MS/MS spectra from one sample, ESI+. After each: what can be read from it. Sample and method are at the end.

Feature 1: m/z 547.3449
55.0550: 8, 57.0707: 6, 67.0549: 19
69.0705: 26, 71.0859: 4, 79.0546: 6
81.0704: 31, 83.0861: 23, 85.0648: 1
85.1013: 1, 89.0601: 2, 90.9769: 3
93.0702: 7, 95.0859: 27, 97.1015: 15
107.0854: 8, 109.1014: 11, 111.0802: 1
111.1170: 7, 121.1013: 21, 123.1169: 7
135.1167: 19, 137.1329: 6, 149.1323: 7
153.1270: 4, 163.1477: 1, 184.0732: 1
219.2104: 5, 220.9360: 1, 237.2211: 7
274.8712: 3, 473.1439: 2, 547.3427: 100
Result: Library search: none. Formula: undetermined. By mass alone: 95.0859 C7H11+, 81.0704 C6H9+, 69.0705 C5H9+. Elutes at 59.9 min.

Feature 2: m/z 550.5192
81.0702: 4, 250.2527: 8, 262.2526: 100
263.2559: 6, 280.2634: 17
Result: Composition C35H68NO3+; not identified further. Elutes at 60.0 min.

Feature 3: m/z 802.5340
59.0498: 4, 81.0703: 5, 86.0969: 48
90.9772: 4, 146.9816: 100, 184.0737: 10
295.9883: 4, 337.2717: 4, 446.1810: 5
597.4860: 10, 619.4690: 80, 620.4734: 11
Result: Tentative composition C44H78NNaO8P+. (p = 0.78). Elutes at 59.9 min.

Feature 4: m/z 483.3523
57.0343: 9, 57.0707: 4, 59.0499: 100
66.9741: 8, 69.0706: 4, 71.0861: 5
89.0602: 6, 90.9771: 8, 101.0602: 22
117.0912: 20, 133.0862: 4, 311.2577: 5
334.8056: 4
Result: [M+H]+ of C24H50O9; probably PPG (8), CC(O)COC(C)COC(C)COC(C)COC(C)COC(C)COC(C)COC(C)CO or a near isomer. (p = 0.80). Elutes at 59.8 min.
Candidates for C24H50O9 [M+H]+, with the chance of each: PPG (8), CC(O)COC(C)COC(C)COC(C)COC(C)COC(C)COC(C)COC(C)CO 0.21; CC(O)COC(C)COC(C)COC(C)COCC(C)OCC(C)OCC(C)OCC(C)O 0.13; not listed 0.66

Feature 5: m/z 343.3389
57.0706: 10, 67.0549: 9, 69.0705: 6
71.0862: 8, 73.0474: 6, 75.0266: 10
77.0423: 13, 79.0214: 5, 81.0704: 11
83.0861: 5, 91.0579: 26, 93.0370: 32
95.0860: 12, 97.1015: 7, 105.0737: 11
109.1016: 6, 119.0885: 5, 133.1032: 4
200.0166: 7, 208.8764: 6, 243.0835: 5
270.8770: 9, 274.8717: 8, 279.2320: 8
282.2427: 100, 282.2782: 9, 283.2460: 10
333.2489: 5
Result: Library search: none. Formula: undetermined. By mass alone: 95.0860 C7H11+, 81.0704 C6H9+, 67.0549 C5H7+. Elutes at 60.0 min.

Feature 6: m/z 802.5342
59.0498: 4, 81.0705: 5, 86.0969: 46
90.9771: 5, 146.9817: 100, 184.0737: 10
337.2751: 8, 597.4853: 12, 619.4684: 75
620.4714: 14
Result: Tentative composition C44H78NNaO8P+. Likely class: Glycerophospholipids. (p = 0.78). Elutes at 59.8 min.

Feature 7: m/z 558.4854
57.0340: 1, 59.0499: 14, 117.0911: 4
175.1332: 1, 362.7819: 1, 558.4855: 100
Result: Likely the lipid Cer 34:2;O2 (C34H65NO3, [M+Na]+). This ion alone may not settle the call. (p = 0.87). Elutes at 59.9 min.

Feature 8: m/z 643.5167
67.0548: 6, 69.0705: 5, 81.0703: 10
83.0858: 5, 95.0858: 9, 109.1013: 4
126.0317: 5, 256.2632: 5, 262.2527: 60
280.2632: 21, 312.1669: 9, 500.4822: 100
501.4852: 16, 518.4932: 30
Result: Tentatively CCCCCCCCCC=CCCC=CC(O)C(COP(=O)(O)CCN)NC(=O)CCCCCCCCCCCCCCC or a related isomer (C36H71N2O5P, [M+H]+). (p = 0.52). Elutes at 60.0 min.
Candidates for C36H71N2O5P [M+H]+, with the chance of each: CCCCCCCCCC=CCCC=CC(O)C(COP(=O)(O)CCN)NC(=O)CCCCCCCCCCCCCCC 0.28; not listed 0.72

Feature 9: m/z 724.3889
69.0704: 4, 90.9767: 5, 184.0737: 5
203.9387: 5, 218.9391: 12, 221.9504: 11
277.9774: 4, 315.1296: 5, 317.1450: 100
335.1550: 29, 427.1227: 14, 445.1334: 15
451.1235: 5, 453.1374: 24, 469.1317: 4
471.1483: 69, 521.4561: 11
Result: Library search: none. Formula candidates: C35H59NNaO13+ (score 0.10, explains 89%). Elutes at 59.9 min.

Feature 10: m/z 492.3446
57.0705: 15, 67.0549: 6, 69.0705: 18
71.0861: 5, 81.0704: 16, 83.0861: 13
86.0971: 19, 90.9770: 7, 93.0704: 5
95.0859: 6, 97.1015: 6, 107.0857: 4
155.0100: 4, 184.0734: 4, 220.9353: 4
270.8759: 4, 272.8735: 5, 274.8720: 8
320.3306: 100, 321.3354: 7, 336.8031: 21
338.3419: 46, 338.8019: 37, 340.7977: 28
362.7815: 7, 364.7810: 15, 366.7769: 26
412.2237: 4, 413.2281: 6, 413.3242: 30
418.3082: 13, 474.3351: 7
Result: Composition C25H51NO6P+; not identified further. Elutes at 60.0 min.

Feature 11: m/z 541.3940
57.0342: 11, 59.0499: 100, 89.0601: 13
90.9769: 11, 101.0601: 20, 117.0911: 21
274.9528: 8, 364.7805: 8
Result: [M+H]+ of C27H56O10; probably PPG (9), CC(O)COC(C)COC(C)COC(C)COC(C)COC(C)COC(C)COC(C)COC(C)CO or a near isomer. (p = 0.80). Elutes at 59.9 min.
Candidates for C27H56O10 [M+H]+, with the chance of each: PPG (9), CC(O)COC(C)COC(C)COC(C)COC(C)COC(C)COC(C)COC(C)COC(C)CO 0.36; not listed 0.64

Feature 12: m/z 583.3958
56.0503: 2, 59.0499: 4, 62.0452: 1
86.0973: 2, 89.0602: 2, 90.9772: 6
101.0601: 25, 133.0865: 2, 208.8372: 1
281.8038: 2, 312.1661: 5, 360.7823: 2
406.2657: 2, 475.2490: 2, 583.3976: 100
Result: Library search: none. Formula candidates: C31H55N2O8+ (score 0.10, explains 41%). By mass alone: 133.0865 C6H13O3+, 101.0601 C5H9O2+, 89.0602 C4H9O2+. Elutes at 59.9 min.

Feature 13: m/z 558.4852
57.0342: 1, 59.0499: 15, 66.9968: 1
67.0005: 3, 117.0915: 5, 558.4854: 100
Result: Likely the lipid Cer 34:2;O2 (C34H65NO3, [M+Na]+). This ion alone may not settle the call. (p = 0.88). Elutes at 60.0 min.

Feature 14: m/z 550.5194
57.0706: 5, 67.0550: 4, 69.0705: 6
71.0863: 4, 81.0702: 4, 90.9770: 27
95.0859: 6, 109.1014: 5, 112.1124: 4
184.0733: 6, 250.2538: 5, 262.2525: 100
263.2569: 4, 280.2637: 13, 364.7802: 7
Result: Composition C35H68NO3+; not identified further. Elutes at 59.9 min.

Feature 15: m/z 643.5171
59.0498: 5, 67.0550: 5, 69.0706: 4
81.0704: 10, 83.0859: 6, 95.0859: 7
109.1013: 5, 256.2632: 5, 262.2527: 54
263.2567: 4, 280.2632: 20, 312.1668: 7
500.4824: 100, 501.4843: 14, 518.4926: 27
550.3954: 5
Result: Tentatively CCCCCCCCCC=CCCC=CC(O)C(COP(=O)(O)CCN)NC(=O)CCCCCCCCCCCCCCC or a related isomer (C36H71N2O5P, [M+H]+). (p = 0.52). Elutes at 59.8 min.
Candidates for C36H71N2O5P [M+H]+, with the chance of each: CCCCCCCCCC=CCCC=CC(O)C(COP(=O)(O)CCN)NC(=O)CCCCCCCCCCCCCCC 0.28; not listed 0.72

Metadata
Species: Bathymodiolus puteoserpentis
Mass spectrometer: Q Exactive
Preparation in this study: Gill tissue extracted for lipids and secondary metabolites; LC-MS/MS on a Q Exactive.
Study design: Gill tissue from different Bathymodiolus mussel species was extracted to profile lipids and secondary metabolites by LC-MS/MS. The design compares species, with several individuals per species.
Sample metadata: material: gill tissue
Project: Bathymodiolus comp
